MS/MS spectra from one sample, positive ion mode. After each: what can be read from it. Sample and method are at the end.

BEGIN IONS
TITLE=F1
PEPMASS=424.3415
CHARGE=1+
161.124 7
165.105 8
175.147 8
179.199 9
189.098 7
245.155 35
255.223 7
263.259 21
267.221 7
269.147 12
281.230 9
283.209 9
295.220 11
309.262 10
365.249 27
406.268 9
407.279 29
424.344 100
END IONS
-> Best ion formula, uncertain: C25H46NO4+. A better scan would help confirm this. Some main peaks are unassigned, so the spectrum may be mixed. It comes off at 6.7 min.

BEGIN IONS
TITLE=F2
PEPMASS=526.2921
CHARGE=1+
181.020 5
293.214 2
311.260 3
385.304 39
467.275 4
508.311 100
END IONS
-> Best ion formula, uncertain: C30H36N7O2+. A better scan would help confirm this. Some main peaks are unassigned, so the spectrum may be mixed. It comes off at 6.7 min.

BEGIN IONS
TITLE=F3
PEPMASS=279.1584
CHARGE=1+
95.085 5 C7H11+
104.107 5
109.101 4
123.117 3
137.132 2
149.023 100 C8H5O3+
184.073 7
240.100 7
262.181 3
END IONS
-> Tentatively Dibutyl phthalate, CCCCOC(=O)c1ccccc1C(=O)OCCCC or a related isomer (C16H22O4, [M+H]+). Likely class: Benzene and substituted derivatives. It comes off at 6.8 min.
Ranked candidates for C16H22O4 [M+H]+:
- 0.50 Dibutyl phthalate, CCCCOC(=O)c1ccccc1C(=O)OCCCC
- 0.07 Diisobutyl phthalate, CC(C)COC(=O)c1ccccc1C(=O)OCC(C)C
- 0.05 MEHP, CCCCC(CC)COC(=O)c1ccccc1C(=O)O
- 0.38 none of these

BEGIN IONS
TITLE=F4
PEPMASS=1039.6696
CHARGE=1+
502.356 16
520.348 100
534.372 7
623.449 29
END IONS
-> Best ion formula, uncertain: C52H101N2O14P2+. A better scan would help confirm this. Some main peaks are unassigned, so the spectrum may be mixed. It comes off at 6.9 min.

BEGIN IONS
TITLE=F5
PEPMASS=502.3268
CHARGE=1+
93.070 1 C7H9+
95.085 2 C7H11+
107.085 1 C8H11+
109.101 1 C8H13+
119.086 2 C9H11+
121.101 1 C9H13+
125.000 4 C2H6O4P+
133.101 1 C10H13+
163.016 8 C5H8O4P+
181.026 3 C5H10O5P+
184.073 2 C5H15NO4P+
203.180 2 C15H23+
269.227 1 C20H29+
330.279 2 C22H36NO+
361.274 9 C23H37O3+
443.256 19 C23H40O6P+
444.260 2
502.329 100 precursor
END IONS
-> Probably LPC O-18:4, C26H48NO6P, as [M+H]+. It comes off at 6.9 min.

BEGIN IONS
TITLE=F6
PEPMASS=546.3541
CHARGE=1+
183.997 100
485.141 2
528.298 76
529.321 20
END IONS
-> Composition C28H53NO7P+; not identified further. A better scan would help confirm this. Some main peaks are unassigned, so the spectrum may be mixed. It comes off at 7.1 min.

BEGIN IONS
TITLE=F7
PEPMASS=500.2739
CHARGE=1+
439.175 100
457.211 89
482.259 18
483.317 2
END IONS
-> Composition C23H44NNaO7P+; not identified further. A better scan would help confirm this. Some main peaks are unassigned, so the spectrum may be mixed. It comes off at 7.1 min.

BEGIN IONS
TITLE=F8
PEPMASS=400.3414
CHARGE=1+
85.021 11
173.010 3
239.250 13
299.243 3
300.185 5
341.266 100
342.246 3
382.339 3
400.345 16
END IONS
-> Composition C23H46NO4+; not identified further. It comes off at 7.3 min.

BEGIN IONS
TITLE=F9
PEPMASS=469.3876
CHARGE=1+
95.085 6 C7H11+
97.101 8 C7H13+
109.101 7 C8H13+
123.117 6 C9H15+
128.953 7
133.101 6 C10H13+
147.117 6 C11H15+
153.127 7 C10H17O+
161.132 6 C12H17+
163.148 6 C12H19+
245.226 6 C18H29+
246.159 11
263.236 6 C18H31O+
291.232 28
329.172 7
397.346 15 C28H45O+
415.357 100 C28H47O2+
433.367 25 C28H49O3+
END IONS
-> Ion C28H53O5+, likely [M+H]+ of C28H52O5; structure open. It comes off at 7.3 min.

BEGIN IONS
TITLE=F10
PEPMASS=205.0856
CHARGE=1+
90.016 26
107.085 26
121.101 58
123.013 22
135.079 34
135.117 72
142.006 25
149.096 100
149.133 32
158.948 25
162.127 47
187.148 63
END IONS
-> Best ion formula, uncertain: C12H13O3+. It comes off at 7.3 min.

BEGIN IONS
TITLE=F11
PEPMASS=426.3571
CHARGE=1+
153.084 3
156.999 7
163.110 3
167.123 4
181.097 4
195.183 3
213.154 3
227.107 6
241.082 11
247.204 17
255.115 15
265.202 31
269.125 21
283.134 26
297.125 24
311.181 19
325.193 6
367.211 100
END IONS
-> Best ion formula, uncertain: C25H48NO4+. A better scan would help confirm this. Some main peaks are unassigned, so the spectrum may be mixed. It comes off at 7.4 min.

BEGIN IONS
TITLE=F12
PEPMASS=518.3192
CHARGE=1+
104.107 40 C5H14NO+
146.982 10 C2H5NaO4P+
313.274 8 C19H37O3+
459.248 100 C21H41NaO7P+
518.322 5 precursor
END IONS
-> Probably LPC 16:0, C24H50NO7P, as [M+Na]+. It comes off at 7.5 min.

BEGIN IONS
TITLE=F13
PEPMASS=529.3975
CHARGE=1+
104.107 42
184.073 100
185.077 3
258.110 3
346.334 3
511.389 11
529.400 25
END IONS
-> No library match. Ranked ion formulas (unconfirmed): C25H58N2O7P+, score 0.34. Mass differences fit H2O to 511.389. Low-mass fragments fit 104.107 C5H14NO+. Commonly read as 104.107 (choline), though other structures fit. It comes off at 7.6 min.

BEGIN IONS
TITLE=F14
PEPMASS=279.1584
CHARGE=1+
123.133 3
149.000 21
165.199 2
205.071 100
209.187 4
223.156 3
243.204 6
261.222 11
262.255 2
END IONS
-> Composition C16H23O4+; not identified further. A better scan would help confirm this. Some main peaks are unassigned, so the spectrum may be mixed. It comes off at 7.6 min.

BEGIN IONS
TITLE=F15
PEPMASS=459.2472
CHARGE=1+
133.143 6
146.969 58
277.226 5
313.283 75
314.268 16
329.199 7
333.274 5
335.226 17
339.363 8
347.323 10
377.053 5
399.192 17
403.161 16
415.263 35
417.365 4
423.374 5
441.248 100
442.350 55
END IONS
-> Best ion formula, uncertain: C21H41NaO7P+. A better scan would help confirm this. It comes off at 7.7 min.

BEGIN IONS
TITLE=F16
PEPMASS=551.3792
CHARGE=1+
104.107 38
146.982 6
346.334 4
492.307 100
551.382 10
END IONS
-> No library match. No formula scored well. Mass differences fit C3H9N to 492.307. Low-mass fragments fit 104.107 C5H14NO+. Commonly read as 104.107 (choline), though other structures fit. It comes off at 7.7 min.

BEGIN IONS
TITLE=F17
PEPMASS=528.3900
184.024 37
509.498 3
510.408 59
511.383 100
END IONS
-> Best ion formula, uncertain: C29H54NO7+. A better scan would help confirm this. It comes off at 7.7 min.

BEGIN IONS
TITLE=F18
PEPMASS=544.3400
104.107 43 C5H14NO+
146.982 4
339.290 2
485.264 100 C25H42O7P+
544.337 20 precursor
END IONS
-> Probably LPC 20:4, C28H50NO7P, as [M+H]+. It comes off at 7.7 min.

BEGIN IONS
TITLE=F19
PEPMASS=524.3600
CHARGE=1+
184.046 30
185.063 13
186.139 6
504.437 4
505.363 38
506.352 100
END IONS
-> Best ion formula, uncertain: C26H53NO7P+. The selected precursor is its M+2 isotope peak. It comes off at 7.8 min.

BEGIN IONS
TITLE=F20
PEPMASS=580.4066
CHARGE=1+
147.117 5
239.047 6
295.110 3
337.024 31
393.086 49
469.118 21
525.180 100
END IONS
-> Best ion formula, uncertain: C28H59N3O7P+. A better scan would help confirm this. Some main peaks are unassigned, so the spectrum may be mixed. It comes off at 7.8 min.

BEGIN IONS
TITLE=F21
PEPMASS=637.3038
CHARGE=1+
337.024 6 C11H15O8P2+
393.086 16 C15H23O8P2+
469.118 4 C21H27O8P2+
525.180 38 C25H35O8P2+
581.242 100 C29H43O8P2+
637.305 13 precursor
END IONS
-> Best ion formula, uncertain: C33H51O8P2+. Another ion of the same compound would help confirm this. It comes off at 7.8 min.

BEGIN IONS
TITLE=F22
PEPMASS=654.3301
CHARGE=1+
104.053 4
110.892 4
151.844 4
170.032 4
181.024 4
198.215 4
225.096 4
313.117 5
369.182 22 C19H30O5P+
393.087 8 C15H23O8P2+
469.123 6
512.325 4
516.627 4
525.180 23 C25H35O8P2+
526.163 5
581.242 100 C29H43O8P2+
598.270 34 C29H46NO8P2+
637.304 49 C33H51O8P2+
END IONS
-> Best ion formula, uncertain: C33H54NO8P2+. It comes off at 7.8 min.

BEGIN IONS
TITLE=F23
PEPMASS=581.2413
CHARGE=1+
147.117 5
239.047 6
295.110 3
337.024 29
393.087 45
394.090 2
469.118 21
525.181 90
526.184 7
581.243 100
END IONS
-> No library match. No formula scored well. Mass differences fit C4H8 to 525.181. Low-mass fragments fit 147.117 C11H15+. It comes off at 7.9 min.

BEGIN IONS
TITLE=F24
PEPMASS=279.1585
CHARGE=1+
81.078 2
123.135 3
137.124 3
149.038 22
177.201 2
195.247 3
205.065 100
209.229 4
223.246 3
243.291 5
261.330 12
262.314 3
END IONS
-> Composition C16H23O4+; not identified further. A better scan would help confirm this. Some main peaks are unassigned, so the spectrum may be mixed. It comes off at 8.1 min.

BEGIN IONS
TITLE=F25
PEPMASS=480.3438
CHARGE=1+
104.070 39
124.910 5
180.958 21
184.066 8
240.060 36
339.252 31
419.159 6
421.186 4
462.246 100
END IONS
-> Composition C24H51NO6P+; not identified further. A better scan would help confirm this. It comes off at 8.1 min.

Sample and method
Species: Homo sapiens
Instrument: LTQ Velos ETD
Clinical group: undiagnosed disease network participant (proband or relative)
Method: LC-MS/MS lipidomics, positive mode
Material: blood plasma
Dataset: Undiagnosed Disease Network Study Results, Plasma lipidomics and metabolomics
